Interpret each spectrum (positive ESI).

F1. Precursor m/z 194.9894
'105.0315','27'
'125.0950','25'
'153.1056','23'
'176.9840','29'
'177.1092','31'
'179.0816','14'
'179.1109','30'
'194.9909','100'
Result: Ion formula probably C6H4NaO6+. This scan alone may not settle the call. Elutes at 349 s.

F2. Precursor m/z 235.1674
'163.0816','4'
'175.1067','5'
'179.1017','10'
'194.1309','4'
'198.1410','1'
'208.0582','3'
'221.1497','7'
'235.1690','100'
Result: The ion is C15H23O2+. This scan alone may not settle the call. Elutes at 354 s.

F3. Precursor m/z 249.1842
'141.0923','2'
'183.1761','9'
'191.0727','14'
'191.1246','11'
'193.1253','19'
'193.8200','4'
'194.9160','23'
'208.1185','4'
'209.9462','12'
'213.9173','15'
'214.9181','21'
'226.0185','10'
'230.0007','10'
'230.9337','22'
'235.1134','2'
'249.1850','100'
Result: Ion formula probably C16H25O2+. This scan alone may not settle the call. Elutes at 355 s.

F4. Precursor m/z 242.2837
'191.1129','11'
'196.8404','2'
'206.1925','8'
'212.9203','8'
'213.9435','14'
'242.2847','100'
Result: Ion formula probably C16H36N+. Elutes at 358 s.

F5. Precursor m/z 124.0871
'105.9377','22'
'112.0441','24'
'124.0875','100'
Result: Ion formula probably C6H10N3+. This scan alone may not settle the call. Elutes at 369 s.

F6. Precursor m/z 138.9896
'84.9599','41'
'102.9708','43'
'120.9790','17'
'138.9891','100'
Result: Reads as calcium adduct ion (CaCH7O5+). Elutes at 371 s.

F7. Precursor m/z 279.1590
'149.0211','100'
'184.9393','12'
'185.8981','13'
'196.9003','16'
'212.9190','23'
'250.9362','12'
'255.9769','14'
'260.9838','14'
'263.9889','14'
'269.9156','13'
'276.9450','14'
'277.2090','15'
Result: The ion is C16H23O4+. This scan alone may not settle the call. Much of the strong signal is not assigned to this ion. Elutes at 377 s.

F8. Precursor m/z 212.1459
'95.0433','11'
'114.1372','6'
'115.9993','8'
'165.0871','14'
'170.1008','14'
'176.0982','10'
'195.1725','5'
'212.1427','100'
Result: Ion formula probably C15H18N+. This scan alone may not settle the call. Elutes at 378 s.

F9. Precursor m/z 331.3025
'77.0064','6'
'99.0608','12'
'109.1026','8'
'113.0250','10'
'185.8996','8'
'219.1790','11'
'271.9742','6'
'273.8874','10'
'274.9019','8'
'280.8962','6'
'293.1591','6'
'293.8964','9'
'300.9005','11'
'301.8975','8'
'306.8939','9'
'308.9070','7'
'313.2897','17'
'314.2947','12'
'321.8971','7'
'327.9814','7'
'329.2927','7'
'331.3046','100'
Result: Losses from the precursor: H2O to 313.2897. Small ions: 113.0250 C5H5O3+, 109.1026 C8H13+. Elutes at 386 s.

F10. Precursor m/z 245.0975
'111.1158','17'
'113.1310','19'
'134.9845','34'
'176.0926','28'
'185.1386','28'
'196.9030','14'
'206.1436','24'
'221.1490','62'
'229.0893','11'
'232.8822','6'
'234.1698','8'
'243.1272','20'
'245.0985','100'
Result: Unknown. Elutes at 404 s.

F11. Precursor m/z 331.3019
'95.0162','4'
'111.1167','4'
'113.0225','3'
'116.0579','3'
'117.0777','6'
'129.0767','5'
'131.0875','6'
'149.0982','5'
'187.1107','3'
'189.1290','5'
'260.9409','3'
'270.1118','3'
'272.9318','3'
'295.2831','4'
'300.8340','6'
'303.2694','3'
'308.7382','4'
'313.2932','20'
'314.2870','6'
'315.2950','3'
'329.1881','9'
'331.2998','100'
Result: Losses from the precursor: H2O to 313.2932, C2H4 to 303.2694, 2 H2O to 295.2831. Small ions: 111.1167 C8H15+. Elutes at 409 s.

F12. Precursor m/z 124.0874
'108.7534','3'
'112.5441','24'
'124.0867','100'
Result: Ion formula probably C6H10N3+. This scan alone may not settle the call. Elutes at 412 s.

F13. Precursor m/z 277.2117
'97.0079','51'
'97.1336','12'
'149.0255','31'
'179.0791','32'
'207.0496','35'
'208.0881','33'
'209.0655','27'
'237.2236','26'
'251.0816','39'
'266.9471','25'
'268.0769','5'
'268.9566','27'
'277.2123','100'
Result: Ion formula probably C16H30NaO2+. This ion alone may not settle the call. Much of the strong signal is not assigned to this ion. Elutes at 413 s.

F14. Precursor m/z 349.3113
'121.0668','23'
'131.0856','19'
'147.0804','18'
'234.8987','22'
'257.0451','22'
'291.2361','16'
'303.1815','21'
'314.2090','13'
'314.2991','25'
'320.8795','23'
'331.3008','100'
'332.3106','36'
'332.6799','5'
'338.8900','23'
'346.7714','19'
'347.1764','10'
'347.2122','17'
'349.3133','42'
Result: Losses from the precursor: H2O to 331.3008. Ranked ion formulas (unconfirmed): C23H41O2+ 0.77. The first would be C23H40O2 as [M+H]+. Under C23H41O2+: fragment formulas: 331.3008 C23H39O+, 147.0804 C10H11O+, 131.0856 C10H11+. Elutes at 420 s.

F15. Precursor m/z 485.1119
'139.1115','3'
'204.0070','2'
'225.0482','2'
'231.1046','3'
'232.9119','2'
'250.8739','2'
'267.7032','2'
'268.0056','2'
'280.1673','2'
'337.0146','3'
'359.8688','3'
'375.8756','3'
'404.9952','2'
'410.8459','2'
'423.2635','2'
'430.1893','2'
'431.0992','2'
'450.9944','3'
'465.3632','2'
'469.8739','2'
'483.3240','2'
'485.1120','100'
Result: Ion formula probably C23H21F3N2NaO3S+. This ion alone may not settle the call. Elutes at 421 s.

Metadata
Acquired on: maXis
Run type: blank
Method: C18 reverse phase, ESI positive, maXis
Study: Shiseido skin samples
MassIVE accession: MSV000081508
